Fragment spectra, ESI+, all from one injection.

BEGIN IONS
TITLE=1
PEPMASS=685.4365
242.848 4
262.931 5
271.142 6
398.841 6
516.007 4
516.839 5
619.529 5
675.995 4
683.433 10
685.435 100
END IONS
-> Best ion formula, uncertain: C42H63NaO4P+. This ion alone may not settle the call. Eluted at 6.2 min.

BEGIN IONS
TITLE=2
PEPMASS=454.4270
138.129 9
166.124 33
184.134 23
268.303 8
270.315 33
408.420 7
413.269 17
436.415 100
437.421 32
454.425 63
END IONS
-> Ion formula C28H56NO3+; adduct and structure open. This scan alone may not settle the call. Confidence 0.93. Eluted at 5.9 min.
Peak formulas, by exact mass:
454.425 = C28H56NO3+ precursor
436.415 = C28H54NO2+
408.420 = C27H54NO+
270.315 = C18H40N+
184.134 = C10H18NO2+

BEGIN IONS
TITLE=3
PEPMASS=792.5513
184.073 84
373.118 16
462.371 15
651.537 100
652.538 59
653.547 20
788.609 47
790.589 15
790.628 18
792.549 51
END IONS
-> Best ion formula, uncertain: C45H79NO8P+. Likely class: Glycerophospholipids. Confidence 0.74. Eluted at 6.2 min.
Peak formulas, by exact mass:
792.549 = C45H79NO8P+ precursor
653.547 = C43H73O4+
652.538 = C39H75NO4P+
651.537 = C43H71O4+

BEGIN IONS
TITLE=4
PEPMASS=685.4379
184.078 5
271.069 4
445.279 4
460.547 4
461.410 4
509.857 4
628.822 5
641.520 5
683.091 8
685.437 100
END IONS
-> Ion formula C42H63NaO4P+; adduct and structure open. This ion alone may not settle the call. Eluted at 6.3 min.

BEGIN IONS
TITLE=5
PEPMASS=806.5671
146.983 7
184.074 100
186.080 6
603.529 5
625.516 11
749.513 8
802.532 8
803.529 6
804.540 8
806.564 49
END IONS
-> Probably PC 38:6, C46H80NO8P, as [M+H]+. Confidence 0.74. Eluted at 6.6 min.
Peak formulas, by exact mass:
806.564 = C46H81NO8P+ precursor
749.513 = C43H74O8P+
146.983 = C4H4O4P+

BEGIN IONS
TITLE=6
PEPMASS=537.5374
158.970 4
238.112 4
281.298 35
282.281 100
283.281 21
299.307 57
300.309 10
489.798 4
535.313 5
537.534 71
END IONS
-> Tentatively N-[2-(hexadecanoylamino)ethyl]hexadecanamide, CCCCCCCCCCCCCCCC(=O)NCCNC(=O)CCCCCCCCCCCCCCC or a related isomer (C34H68N2O2, [M+H]+). Likely class: Fatty Acyls. This scan alone may not settle the call. Confidence 0.62. Eluted at 6.0 min.
Structure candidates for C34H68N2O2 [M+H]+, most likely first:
N-[2-(hexadecanoylamino)ethyl]hexadecanamide, CCCCCCCCCCCCCCCC(=O)NCCNC(=O)CCCCCCCCCCCCCCC 62%
other 38%
Peak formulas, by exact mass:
537.534 = C34H69N2O2+ precursor
299.307 = C18H39N2O+
282.281 = C18H36NO+

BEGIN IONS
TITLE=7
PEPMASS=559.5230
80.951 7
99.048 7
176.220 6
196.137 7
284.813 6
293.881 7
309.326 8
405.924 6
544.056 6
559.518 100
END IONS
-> Best ion formula, uncertain: C34H68N2NaO2+. This ion alone may not settle the call. Eluted at 5.9 min.

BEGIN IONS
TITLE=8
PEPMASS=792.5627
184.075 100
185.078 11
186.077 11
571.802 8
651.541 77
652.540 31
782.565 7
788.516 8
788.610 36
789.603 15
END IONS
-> Neutral losses: C2H8NO4P to 651.541. Eluted at 6.2 min.

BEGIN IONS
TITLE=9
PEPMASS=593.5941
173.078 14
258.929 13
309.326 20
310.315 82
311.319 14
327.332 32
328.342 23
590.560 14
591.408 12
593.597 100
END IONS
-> Best ion formula, uncertain: C38H77N2O2+. Eluted at 6.2 min.

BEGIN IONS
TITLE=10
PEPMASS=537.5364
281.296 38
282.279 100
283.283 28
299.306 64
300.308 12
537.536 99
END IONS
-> Tentatively N-[2-(hexadecanoylamino)ethyl]hexadecanamide, CCCCCCCCCCCCCCCC(=O)NCCNC(=O)CCCCCCCCCCCCCCC or a related isomer (C34H68N2O2, [M+H]+). Likely class: Fatty Acyls. Confidence 0.68. Eluted at 6.1 min.
Structure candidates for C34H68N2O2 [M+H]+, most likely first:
N-[2-(hexadecanoylamino)ethyl]hexadecanamide, CCCCCCCCCCCCCCCC(=O)NCCNC(=O)CCCCCCCCCCCCCCC 68%
other 32%
Peak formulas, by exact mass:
537.536 = C34H69N2O2+ precursor
299.306 = C18H39N2O+
282.279 = C18H36NO+
281.296 = C18H37N2+

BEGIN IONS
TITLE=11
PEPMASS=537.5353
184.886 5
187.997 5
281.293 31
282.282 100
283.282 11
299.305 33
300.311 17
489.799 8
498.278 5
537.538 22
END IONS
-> Ion formula C34H69N2O2+; adduct and structure open. This scan alone may not settle the call. Eluted at 6.0 min.

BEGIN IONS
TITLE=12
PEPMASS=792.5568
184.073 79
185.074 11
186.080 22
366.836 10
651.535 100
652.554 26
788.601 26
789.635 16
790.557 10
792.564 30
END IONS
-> Best ion formula, uncertain: C45H79NO8P+. Likely class: Glycerophospholipids. Confidence 0.74. Eluted at 6.2 min.
Peak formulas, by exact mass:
651.535 = C43H71O4+

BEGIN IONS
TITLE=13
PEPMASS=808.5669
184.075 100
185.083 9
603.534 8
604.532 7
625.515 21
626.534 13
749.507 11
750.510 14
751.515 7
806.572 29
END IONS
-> A weak lead: PC 38:6, C46H80NO8P, [M+H]+. The selected precursor is its M+2 isotope peak. Confidence 0.65. Eluted at 6.4 min.

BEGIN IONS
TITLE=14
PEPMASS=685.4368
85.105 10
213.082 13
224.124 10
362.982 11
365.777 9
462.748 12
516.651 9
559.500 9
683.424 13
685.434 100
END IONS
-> Best ion formula, uncertain: C42H63NaO4P+. This ion alone may not settle the call. Eluted at 6.2 min.

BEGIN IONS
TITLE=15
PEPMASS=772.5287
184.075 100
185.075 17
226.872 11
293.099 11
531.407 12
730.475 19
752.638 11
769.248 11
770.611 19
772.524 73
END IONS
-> Best ion formula, uncertain: C43H76NNaO7P+. Likely class: Glycerophospholipids. This ion alone may not settle the call. Confidence 0.89. Eluted at 6.0 min.
Peak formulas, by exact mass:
772.524 = C43H76NNaO7P+ precursor
730.475 = C40H70NNaO7P+
184.075 = C12H10NO+

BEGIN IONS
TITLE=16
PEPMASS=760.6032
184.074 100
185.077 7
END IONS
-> A weak lead: SM 36:3;O3, C41H79N2O7P, [M+NH4]+. This scan alone may not settle the call. Confidence 0.61. Eluted at 5.9 min.

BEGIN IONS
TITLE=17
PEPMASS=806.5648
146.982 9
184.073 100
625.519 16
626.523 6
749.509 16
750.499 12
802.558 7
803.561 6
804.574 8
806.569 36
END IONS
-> Ion C46H81NO8P+, likely [M+H]+ of C46H80NO8P; structure open. Likely class: Glycerophospholipids. Confidence 0.81. Eluted at 6.5 min.
Peak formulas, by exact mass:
806.569 = C46H81NO8P+ precursor
750.499 = C42H73NO8P+
749.509 = C43H74O8P+
146.982 = C4H4O4P+

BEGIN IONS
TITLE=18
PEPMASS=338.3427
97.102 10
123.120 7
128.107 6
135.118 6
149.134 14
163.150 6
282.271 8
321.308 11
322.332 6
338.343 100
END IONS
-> Best ion formula, uncertain: C22H44NO+. Eluted at 5.9 min.

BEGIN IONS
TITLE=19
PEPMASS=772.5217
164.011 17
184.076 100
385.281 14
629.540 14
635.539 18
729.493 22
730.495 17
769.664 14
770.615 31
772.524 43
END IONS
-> Best ion formula, uncertain: C43H76NNaO7P+. Likely class: Glycerophospholipids. This ion alone may not settle the call. Confidence 0.89. Eluted at 6.0 min.
Peak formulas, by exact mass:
772.524 = C43H76NNaO7P+ precursor
635.539 = C41H72NaO3+
184.076 = C12H10NO+

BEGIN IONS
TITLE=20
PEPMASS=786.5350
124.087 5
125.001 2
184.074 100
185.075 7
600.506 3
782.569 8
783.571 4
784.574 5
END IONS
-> Best ion formula, uncertain: C42H77NO10P+. Likely class: Glycerophospholipids. Confidence 0.79. Eluted at 6.3 min.

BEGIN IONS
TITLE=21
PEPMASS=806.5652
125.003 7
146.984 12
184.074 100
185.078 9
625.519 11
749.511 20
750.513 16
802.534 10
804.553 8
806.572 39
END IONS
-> Probably PC 38:6, C46H80NO8P, as [M+H]+. Confidence 0.74. Eluted at 6.6 min.
Peak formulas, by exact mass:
806.572 = C46H81NO8P+ precursor
749.511 = C43H74O8P+
146.984 = C4H4O4P+

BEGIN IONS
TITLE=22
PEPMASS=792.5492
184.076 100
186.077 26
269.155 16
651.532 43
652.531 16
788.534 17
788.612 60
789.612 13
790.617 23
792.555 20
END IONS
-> Best ion formula, uncertain: C45H79NO8P+. Confidence 0.57. Eluted at 6.1 min.
Peak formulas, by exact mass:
792.555 = C45H79NO8P+ precursor
651.532 = C43H71O4+
269.155 = C18H21O2+
186.077 = C8H12NO4+
184.076 = C12H10NO+

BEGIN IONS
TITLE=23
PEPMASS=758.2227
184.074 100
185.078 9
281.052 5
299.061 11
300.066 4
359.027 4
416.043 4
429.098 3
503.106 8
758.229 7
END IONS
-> Likely siloxane background ion. This scan alone may not settle the call. Confidence 0.93. Eluted at 6.5 min.

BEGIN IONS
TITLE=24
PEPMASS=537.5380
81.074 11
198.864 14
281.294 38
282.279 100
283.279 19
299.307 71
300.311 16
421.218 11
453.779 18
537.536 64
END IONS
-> Tentatively N-[2-(hexadecanoylamino)ethyl]hexadecanamide, CCCCCCCCCCCCCCCC(=O)NCCNC(=O)CCCCCCCCCCCCCCC or a related isomer (C34H68N2O2, [M+H]+). Likely class: Fatty Acyls. This scan alone may not settle the call. Confidence 0.63. Eluted at 6.0 min.
Structure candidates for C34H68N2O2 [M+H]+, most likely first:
N-[2-(hexadecanoylamino)ethyl]hexadecanamide, CCCCCCCCCCCCCCCC(=O)NCCNC(=O)CCCCCCCCCCCCCCC 63%
other 37%
Peak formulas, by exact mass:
537.536 = C34H69N2O2+ precursor
299.307 = C18H39N2O+
282.279 = C18H36NO+
281.294 = C18H37N2+

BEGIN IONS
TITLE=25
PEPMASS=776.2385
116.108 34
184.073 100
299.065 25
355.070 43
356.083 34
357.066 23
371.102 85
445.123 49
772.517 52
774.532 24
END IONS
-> Likely siloxane background ion. This scan alone may not settle the call. Confidence 0.91. Eluted at 6.4 min.

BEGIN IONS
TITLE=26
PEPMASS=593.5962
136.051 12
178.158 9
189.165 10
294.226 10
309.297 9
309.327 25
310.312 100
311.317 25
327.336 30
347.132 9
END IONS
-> Tentatively CCCCCCCCCCCCCCCCCC(=O)NCCNC(=O)CCCCCCCCCCCCCCCCC or a related isomer (C38H76N2O2, [M+H]+). Confidence 0.51. Eluted at 6.3 min.
Structure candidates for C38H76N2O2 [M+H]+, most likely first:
CCCCCCCCCCCCCCCCCC(=O)NCCNC(=O)CCCCCCCCCCCCCCCCC 51%
other 49%
Peak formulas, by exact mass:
327.336 = C20H43N2O+
310.312 = C20H40NO+
309.327 = C20H41N2+
189.165 = C14H21+
178.158 = C12H20N+

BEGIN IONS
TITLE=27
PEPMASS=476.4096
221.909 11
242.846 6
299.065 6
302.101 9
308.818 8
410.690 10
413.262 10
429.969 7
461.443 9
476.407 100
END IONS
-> Best ion formula, uncertain: C28H55NNaO3+. This ion alone may not settle the call. Eluted at 5.9 min.

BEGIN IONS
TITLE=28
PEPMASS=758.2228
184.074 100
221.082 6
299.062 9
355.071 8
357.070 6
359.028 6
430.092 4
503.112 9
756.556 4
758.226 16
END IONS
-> Likely siloxane background ion. This scan alone may not settle the call. Confidence 0.93. Eluted at 6.5 min.

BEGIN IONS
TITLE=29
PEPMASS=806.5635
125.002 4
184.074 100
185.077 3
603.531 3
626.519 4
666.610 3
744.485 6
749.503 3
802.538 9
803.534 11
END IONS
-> Ion C46H81NO8P+, likely [M+H]+ of C46H80NO8P; structure open. Likely class: Glycerophospholipids. Confidence 0.81. Eluted at 6.0 min.
Peak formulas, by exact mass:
744.485 = C43H71NO7P+
626.519 = C37H73NO4P+

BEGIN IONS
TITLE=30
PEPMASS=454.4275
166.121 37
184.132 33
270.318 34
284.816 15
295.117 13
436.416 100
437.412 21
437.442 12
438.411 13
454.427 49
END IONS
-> Best ion formula, uncertain: C28H56NO3+. Confidence 0.54. Eluted at 5.9 min.
Peak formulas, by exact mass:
454.427 = C28H56NO3+ precursor
436.416 = C28H54NO2+
184.132 = C10H18NO2+
166.121 = C10H16NO+

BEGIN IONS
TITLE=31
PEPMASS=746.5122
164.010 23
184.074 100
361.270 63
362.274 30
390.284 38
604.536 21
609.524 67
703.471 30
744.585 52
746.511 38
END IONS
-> Best ion formula, uncertain: C41H74NNaO7P+. Likely class: Glycerophospholipids. This ion alone may not settle the call. Confidence 0.87. Eluted at 5.9 min.
Peak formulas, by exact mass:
746.511 = C41H74NNaO7P+ precursor
703.471 = C39H69NaO7P+
609.524 = C39H70NaO3+
604.536 = C40H71NNaO+

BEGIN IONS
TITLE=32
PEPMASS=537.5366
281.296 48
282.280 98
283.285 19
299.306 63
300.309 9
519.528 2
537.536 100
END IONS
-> Tentatively N-[2-(hexadecanoylamino)ethyl]hexadecanamide, CCCCCCCCCCCCCCCC(=O)NCCNC(=O)CCCCCCCCCCCCCCC or a related isomer (C34H68N2O2, [M+H]+). Likely class: Fatty Acyls. Confidence 0.68. Eluted at 6.1 min.
Structure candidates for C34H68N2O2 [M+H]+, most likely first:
N-[2-(hexadecanoylamino)ethyl]hexadecanamide, CCCCCCCCCCCCCCCC(=O)NCCNC(=O)CCCCCCCCCCCCCCC 68%
other 32%
Peak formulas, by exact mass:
537.536 = C34H69N2O2+ precursor
299.306 = C18H39N2O+
282.280 = C18H36NO+
281.296 = C18H37N2+

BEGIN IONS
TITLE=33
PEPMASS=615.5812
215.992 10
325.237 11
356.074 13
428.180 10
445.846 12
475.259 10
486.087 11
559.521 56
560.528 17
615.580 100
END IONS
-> Best ion formula, uncertain: C38H76N2NaO2+. This ion alone may not settle the call. Eluted at 6.2 min.

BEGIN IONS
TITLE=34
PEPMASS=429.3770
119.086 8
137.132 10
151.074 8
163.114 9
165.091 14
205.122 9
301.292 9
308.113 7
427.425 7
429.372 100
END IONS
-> Ion formula C29H49O2+; adduct and structure open. This scan alone may not settle the call. Eluted at 6.6 min.

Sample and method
Species: Homo sapiens
Acquired on: maXis
Project: DrugMetabolism
Accession: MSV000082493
